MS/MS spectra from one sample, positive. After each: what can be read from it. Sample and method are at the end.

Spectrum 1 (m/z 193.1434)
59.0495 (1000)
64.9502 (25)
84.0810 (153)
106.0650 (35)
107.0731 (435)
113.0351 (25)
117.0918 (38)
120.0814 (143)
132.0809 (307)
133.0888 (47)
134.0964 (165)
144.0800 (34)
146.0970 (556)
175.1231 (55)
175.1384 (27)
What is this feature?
Fragments with one fitting formula: 134.0964 C9H12N+, 132.0809 C9H10N+, 84.0810 C5H10N+, 59.0495 C3H7O+. Often a marker: 84.0810 (lysine or pipecolate immonium); isomers are possible. No formula scored well. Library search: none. Elutes at 16.7 min.

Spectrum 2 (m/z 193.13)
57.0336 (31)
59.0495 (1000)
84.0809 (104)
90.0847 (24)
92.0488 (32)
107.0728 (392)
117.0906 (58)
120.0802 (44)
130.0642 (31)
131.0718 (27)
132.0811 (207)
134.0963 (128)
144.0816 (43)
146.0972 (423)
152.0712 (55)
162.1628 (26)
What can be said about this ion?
Fragments with one fitting formula: 117.0906 C6H13O2+, 84.0809 C5H10N+, 59.0495 C3H7O+. No formula scored well. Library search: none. Elutes at 16.8 min.

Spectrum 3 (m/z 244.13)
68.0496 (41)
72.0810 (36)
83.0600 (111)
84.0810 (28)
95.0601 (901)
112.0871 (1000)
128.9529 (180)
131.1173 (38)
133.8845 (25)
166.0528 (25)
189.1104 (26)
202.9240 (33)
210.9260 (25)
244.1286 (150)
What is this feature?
Fragments with one fitting formula: 112.0871 C5H10N3+, 95.0601 C5H7N2+, 83.0600 C4H7N2+. No formula scored well. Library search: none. Elutes at 17.0 min.

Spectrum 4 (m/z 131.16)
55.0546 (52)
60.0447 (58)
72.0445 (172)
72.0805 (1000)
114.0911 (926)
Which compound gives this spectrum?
No formula scored well. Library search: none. Elutes at 17.0 min.

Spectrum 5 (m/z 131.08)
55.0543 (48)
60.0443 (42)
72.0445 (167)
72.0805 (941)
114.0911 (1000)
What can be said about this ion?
Fragments with one fitting formula: 72.0805 C4H10N+, 72.0445 C3H6NO+. No formula scored well. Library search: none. Elutes at 17.0 min.

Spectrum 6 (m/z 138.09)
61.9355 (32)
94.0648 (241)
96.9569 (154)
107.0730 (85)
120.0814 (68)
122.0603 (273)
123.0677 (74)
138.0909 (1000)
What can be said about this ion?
Fragments with one fitting formula: 122.0603 C7H8NO+, 94.0648 C6H8N+. No formula scored well. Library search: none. Elutes at 17.1 min.

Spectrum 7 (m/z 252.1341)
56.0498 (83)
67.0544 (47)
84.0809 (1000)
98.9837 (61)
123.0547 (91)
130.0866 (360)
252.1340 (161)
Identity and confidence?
Fragments with one fitting formula: 130.0866 C6H12NO2+, 84.0809 C5H10N+, 56.0498 C3H6N+. Often a marker: 84.0809 (lysine or pipecolate immonium); isomers are possible. No formula scored well. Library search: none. Elutes at 17.3 min.

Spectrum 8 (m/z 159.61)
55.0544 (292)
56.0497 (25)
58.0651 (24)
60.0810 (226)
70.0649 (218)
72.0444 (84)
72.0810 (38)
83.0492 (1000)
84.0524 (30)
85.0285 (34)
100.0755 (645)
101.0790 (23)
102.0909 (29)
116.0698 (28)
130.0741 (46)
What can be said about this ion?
No formula scored well. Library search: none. Elutes at 17.3 min.

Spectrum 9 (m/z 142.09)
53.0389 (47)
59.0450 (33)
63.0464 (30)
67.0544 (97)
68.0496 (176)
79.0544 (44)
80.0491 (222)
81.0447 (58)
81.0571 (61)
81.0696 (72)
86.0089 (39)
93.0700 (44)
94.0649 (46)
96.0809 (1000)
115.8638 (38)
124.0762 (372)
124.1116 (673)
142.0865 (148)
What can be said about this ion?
No formula scored well. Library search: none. Elutes at 17.3 min.

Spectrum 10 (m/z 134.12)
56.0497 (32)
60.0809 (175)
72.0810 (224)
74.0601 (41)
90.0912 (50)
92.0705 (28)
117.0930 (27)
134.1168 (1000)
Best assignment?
No formula scored well. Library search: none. Elutes at 17.4 min.

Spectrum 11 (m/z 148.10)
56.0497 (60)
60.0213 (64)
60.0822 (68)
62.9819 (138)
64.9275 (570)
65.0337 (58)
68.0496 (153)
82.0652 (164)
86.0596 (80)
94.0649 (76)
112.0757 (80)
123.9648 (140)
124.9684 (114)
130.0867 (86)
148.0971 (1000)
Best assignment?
Fragments with one fitting formula: 94.0649 C6H8N+, 82.0652 C5H8N+. No formula scored well. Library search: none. Elutes at 17.4 min.

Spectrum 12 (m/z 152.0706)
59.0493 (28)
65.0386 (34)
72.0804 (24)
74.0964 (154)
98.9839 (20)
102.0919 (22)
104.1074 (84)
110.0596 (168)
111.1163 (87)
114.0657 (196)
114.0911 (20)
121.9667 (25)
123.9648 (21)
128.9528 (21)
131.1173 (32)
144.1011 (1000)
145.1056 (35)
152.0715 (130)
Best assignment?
Fragments with one fitting formula: 110.0596 C6H8NO+, 74.0964 C4H12N+. No formula scored well. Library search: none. Elutes at 17.4 min.

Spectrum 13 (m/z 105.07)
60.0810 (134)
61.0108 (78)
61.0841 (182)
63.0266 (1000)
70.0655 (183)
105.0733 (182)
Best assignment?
No formula scored well. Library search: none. Elutes at 17.5 min.

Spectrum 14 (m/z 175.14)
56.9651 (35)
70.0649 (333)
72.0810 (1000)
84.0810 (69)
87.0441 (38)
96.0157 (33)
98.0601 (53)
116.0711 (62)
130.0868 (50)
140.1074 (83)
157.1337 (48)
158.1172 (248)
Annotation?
No formula scored well. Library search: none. Elutes at 17.6 min.

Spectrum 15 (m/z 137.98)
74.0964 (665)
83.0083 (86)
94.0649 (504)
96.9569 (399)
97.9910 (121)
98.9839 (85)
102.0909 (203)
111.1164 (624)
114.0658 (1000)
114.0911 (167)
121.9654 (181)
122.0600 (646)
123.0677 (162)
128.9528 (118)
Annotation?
No formula scored well. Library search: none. Elutes at 17.6 min.

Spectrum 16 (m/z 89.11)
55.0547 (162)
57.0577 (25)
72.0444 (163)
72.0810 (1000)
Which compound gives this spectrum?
No formula scored well. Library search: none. Elutes at 17.6 min.

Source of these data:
Source: Homo sapiens
MS platform: Q Exactive
Preparation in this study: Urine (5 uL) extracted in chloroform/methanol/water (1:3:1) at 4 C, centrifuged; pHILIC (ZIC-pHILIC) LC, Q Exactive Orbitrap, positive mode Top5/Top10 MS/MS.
This injection: extract: chloroform/methanol/water (1:3:1); method: pHILIC, Q Exactive, positive mode MS/MS; material: urine; smoking: Smoker; clinical group: resistant hypertension patients
Title: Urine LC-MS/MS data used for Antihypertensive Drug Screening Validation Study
